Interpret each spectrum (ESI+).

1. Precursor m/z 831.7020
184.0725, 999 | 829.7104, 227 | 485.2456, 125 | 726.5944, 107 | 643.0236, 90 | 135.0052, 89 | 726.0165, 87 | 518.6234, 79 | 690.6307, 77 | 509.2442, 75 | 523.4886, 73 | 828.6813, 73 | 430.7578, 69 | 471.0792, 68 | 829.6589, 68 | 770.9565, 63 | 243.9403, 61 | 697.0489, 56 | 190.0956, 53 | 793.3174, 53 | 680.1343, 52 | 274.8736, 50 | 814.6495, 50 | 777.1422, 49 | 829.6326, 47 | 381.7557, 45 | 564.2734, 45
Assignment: Tentatively the lipid SM 42:1;O3 (C47H95N2O7P, [M+H]+). A better scan would help confirm this. Eluted at 395 s.
Assigned peaks: m/z 184.0725 C5H15NO4P+

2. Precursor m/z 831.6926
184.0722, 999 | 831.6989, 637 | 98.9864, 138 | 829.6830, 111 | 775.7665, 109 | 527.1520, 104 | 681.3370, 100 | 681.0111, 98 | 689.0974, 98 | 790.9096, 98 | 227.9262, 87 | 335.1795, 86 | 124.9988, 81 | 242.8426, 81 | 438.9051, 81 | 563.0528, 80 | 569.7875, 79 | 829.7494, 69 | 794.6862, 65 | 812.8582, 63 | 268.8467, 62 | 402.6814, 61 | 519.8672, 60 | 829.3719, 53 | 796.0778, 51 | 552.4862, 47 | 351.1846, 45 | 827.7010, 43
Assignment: Tentatively the lipid SM 42:1;O3 (C47H95N2O7P, [M+H]+). Eluted at 395 s.
Assigned peaks: m/z 184.0722 C5H15NO4P+ | m/z 831.6989 precursor

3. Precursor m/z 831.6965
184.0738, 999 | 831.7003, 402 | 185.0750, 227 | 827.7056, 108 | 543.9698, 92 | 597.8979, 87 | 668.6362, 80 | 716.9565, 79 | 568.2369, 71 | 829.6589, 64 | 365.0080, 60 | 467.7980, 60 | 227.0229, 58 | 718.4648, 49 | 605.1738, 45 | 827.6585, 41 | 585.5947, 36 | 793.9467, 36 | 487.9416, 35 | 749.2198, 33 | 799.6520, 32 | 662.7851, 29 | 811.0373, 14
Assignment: Ion C47H96N2O7P+, likely [M+H]+ of C47H95N2O7P; structure open. Eluted at 403 s.
Assigned peaks: m/z 184.0738 C5H15NO4P+ | m/z 668.6362 C45H82NO2+ | m/z 831.7003 precursor

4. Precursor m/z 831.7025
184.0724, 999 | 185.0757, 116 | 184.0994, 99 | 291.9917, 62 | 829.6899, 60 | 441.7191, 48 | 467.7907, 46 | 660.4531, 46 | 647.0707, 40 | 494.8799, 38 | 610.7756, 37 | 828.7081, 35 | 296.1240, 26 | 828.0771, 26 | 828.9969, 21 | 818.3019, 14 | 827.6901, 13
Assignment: Tentatively the lipid SM 42:0;O4 (C47H97N2O8P, [M+H-H2O]+). A better scan would help confirm this. Eluted at 406 s.
Assigned peaks: m/z 184.0724 C5H15NO4P+

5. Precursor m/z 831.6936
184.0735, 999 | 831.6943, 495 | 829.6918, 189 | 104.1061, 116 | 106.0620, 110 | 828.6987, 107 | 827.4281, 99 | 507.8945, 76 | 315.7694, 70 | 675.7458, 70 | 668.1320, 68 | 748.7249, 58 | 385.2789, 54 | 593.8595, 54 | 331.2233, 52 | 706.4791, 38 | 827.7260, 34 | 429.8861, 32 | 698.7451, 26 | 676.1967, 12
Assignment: Probably SM 42:0;O4, C47H97N2O8P, as [M+H-H2O]+. Eluted at 407 s.
Assigned peaks: m/z 104.1061 C5H14NO+ | m/z 184.0735 C5H15NO4P+ | m/z 675.7458 C46H95N2+

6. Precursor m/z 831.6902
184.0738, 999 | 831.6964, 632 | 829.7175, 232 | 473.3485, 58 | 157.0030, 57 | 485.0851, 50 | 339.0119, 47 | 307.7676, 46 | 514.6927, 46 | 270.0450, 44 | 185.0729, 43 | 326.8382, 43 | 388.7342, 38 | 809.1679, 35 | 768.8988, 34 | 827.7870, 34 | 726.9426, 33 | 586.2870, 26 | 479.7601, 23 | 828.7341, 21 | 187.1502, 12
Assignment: Tentatively the lipid SM 42:1;O3 (C47H95N2O7P, [M+H]+). A better scan would help confirm this. Eluted at 413 s.
Assigned peaks: m/z 184.0738 C5H15NO4P+ | m/z 831.6964 precursor

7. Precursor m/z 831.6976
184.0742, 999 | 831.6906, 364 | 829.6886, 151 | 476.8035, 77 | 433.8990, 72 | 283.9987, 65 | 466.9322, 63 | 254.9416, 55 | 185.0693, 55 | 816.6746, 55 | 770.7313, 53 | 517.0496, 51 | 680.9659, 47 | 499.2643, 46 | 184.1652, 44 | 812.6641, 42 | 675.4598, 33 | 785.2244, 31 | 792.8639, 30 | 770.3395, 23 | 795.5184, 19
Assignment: Ion C47H96N2O7P+, likely [M+H-H2O]+ of C47H97N2O8P; structure open. Eluted at 414 s.
Assigned peaks: m/z 184.0742 C5H15NO4P+ | m/z 185.0693 C4H14N2O4P+ | m/z 831.6906 precursor

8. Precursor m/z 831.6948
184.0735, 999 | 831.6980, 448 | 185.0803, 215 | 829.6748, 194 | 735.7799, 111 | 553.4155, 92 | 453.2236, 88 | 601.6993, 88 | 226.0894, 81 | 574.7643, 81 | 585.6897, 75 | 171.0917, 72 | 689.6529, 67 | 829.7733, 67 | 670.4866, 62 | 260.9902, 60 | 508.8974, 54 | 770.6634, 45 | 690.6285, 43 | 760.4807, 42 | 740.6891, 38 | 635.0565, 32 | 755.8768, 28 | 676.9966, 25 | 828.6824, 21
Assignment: Probably SM 42:1;O3, C47H95N2O7P, as [M+H]+. Eluted at 415 s.
Assigned peaks: m/z 171.0917 C11H11N2+ | m/z 184.0735 C5H15NO4P+ | m/z 185.0803 C9H13O4+ | m/z 831.6980 precursor

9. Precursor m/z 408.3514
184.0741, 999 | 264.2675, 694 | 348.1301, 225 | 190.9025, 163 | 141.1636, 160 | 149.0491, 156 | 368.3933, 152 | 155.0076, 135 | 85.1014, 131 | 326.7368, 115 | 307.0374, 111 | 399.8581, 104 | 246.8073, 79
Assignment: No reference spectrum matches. No formula scored well. Fragments with one fitting formula: 141.1636 C10H21+, 85.1014 C6H13+. Eluted at 418 s.

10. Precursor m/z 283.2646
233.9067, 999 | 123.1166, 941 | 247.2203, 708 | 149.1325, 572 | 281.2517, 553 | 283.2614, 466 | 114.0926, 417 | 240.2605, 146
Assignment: Tentative composition C18H35O2+. A better scan would help confirm this. Eluted at 433 s.

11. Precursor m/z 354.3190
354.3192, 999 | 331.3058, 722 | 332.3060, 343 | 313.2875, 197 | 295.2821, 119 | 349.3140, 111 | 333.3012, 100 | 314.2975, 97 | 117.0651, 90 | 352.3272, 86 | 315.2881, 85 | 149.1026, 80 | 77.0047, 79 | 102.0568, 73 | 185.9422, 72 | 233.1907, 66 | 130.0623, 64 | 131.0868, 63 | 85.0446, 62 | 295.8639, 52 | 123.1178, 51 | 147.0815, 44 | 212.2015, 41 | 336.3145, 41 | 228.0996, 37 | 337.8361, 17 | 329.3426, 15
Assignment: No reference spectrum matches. No formula scored well. Fragments with one fitting formula: 123.1178 C9H15+, 117.0651 C4H9N2O2+. Eluted at 435 s.

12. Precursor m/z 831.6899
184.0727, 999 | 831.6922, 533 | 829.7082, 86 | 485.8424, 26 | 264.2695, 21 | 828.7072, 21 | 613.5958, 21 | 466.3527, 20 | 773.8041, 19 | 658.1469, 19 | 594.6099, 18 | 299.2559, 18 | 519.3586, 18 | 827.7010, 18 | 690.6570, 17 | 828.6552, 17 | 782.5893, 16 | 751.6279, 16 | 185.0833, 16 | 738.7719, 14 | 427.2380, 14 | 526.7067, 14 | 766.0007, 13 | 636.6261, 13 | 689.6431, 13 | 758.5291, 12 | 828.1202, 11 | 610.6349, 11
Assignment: Tentative composition C47H96N2O7P+. A better scan would help confirm this. Eluted at 444 s.
Assigned peaks: m/z 184.0727 C5H15NO4P+ | m/z 831.6922 precursor

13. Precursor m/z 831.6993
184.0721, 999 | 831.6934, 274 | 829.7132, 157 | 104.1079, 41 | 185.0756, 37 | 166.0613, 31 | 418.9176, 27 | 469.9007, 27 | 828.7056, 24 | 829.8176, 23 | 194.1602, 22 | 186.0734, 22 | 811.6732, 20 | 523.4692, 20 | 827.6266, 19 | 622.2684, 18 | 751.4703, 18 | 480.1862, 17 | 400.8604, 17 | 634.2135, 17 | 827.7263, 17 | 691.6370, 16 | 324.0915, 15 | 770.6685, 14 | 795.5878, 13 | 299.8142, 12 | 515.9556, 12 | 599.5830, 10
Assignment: Tentatively the lipid SM 42:1;O3 (C47H95N2O7P, [M+H]+). A better scan would help confirm this. Eluted at 449 s.
Assigned peaks: m/z 104.1079 C5H14NO+ | m/z 184.0721 C5H15NO4P+ | m/z 831.6934 precursor

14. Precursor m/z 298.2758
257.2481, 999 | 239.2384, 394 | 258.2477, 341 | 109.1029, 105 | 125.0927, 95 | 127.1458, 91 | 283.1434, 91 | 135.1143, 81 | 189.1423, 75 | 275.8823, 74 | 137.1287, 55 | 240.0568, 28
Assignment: Composition C18H36NO2+; not identified further. A better scan would help confirm this. Eluted at 452 s.
Assigned peaks: m/z 239.2384 C16H31O+ loss of C2H5NO | m/z 257.2481 C16H33O2+ loss of C2H3N

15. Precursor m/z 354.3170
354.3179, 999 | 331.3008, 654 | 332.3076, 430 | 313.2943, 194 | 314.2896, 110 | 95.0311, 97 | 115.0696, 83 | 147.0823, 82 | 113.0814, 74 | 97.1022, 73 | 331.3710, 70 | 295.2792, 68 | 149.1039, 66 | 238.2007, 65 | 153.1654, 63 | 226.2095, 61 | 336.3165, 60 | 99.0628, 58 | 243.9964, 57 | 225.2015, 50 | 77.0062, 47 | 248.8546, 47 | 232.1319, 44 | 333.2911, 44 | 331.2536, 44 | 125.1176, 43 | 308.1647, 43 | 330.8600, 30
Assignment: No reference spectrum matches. No formula scored well. Fragments with one fitting formula: 113.0814 C4H9N4+, 97.1022 C7H13+. Eluted at 468 s.

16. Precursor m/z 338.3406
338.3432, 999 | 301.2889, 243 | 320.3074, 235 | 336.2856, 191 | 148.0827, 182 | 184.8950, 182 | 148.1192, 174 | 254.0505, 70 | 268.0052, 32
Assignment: Tentative composition C22H44NO+. A better scan would help confirm this. Eluted at 471 s.

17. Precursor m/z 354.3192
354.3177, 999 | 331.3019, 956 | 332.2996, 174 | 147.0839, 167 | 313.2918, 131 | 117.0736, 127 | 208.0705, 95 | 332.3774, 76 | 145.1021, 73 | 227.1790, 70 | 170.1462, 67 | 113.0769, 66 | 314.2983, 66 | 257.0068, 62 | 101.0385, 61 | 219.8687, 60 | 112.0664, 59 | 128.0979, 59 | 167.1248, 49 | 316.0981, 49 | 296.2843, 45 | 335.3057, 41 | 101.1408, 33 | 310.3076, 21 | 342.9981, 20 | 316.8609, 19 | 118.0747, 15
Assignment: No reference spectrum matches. No formula scored well. Fragments with one fitting formula: 145.1021 C11H13+, 101.0385 C8H5+. Eluted at 476 s.

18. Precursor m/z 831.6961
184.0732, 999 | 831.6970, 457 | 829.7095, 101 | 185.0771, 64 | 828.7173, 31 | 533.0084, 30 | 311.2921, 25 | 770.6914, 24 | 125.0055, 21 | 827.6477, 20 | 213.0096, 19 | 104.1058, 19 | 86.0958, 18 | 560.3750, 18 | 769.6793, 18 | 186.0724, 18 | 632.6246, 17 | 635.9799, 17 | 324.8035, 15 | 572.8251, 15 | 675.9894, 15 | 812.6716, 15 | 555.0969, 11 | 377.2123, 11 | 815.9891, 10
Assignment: Ion C47H96N2O7P+, likely [M+H]+ of C47H95N2O7P; structure open. Eluted at 480 s.
Assigned peaks: m/z 184.0732 C5H15NO4P+ | m/z 831.6970 precursor

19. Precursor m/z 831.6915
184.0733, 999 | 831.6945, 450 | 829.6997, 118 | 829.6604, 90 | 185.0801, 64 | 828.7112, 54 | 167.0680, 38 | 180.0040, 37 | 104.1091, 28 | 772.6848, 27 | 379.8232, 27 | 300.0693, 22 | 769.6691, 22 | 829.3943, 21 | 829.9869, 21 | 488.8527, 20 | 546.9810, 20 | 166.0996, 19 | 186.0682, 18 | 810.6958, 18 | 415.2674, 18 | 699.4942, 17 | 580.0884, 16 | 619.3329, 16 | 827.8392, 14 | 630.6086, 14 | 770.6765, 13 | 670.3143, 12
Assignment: Tentatively the lipid SM 42:1;O3 (C47H95N2O7P, [M+H]+). A better scan would help confirm this. Eluted at 482 s.
Assigned peaks: m/z 184.0733 C5H15NO4P+ | m/z 185.0801 C9H13O4+ | m/z 831.6945 precursor

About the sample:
Instrument: maXis
Run type: blank
Method: C18 reverse phase, ESI positive, maXis
Project: Children Saliva
Repository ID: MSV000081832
